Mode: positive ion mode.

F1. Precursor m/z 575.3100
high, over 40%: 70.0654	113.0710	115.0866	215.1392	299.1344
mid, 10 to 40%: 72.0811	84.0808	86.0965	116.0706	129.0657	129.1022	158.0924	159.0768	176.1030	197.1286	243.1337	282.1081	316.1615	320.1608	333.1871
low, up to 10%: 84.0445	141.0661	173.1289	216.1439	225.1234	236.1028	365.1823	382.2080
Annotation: Low-mass fragments fit 159.0768 C6H11N2O3+, 158.0924 C6H12N3O2+, 141.0661 C6H9N2O2+, 129.1022 C6H13N2O+, 129.0657 C5H9N2O2+, 116.0706 C5H10NO2+, 115.0866 C5H11N2O+, 113.0710 C5H9N2O+, 86.0965 C5H12N+, 84.0808 C5H10N+, 84.0445 C4H6NO+, 72.0811 C4H10N+, 70.0654 C4H8N+. No formula scored well. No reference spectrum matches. Elutes at 30 s.

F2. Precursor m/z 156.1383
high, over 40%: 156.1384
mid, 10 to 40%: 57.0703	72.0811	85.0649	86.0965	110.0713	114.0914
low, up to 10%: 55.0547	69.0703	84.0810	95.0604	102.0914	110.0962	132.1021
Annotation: Composition C9H18NO+; not identified further. Estimated probability 1.00. Elutes at 32 s.
Annotated peaks: 55.0547: C4H7+; 57.0703: C4H9+ loss of C5H9NO; 69.0703: C5H9+ loss of C4H9NO; 72.0811: C4H10N+ loss of C5H8O; 84.0810: C5H10N+ loss of C4H8O; 85.0649: C5H9O+ loss of C4H9N; 86.0965: C5H12N+ loss of C4H6O; 102.0914: C5H12NO+ loss of C4H6; 110.0962: C7H12N+ loss of C2H6O; 114.0914: C6H12NO+ loss of C3H6; 156.1384: C9H18NO+ precursor

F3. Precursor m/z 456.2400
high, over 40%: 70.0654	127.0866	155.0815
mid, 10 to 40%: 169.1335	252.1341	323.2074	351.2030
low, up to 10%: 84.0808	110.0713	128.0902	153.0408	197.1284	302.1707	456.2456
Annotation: Low-mass fragments fit 169.1335 C9H17N2O+, 155.0815 C7H11N2O2+, 127.0866 C6H11N2O+, 70.0654 C4H8N+. No formula scored well. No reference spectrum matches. Elutes at 32 s.

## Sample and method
Organism or sample type: Homo sapiens
Acquired on: Q Exactive
Study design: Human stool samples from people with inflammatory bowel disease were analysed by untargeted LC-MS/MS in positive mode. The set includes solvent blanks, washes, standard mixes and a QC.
Preparation in this study: Stool (about 30 mg) extracted; C18 reversed-phase LC-MS/MS, positive mode, Q Exactive; 5 µL injection.
Material: feces
Clinical group: inflammatory bowel disease
Method: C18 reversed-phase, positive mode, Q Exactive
Study: SEED - Hyperbaric
Accession: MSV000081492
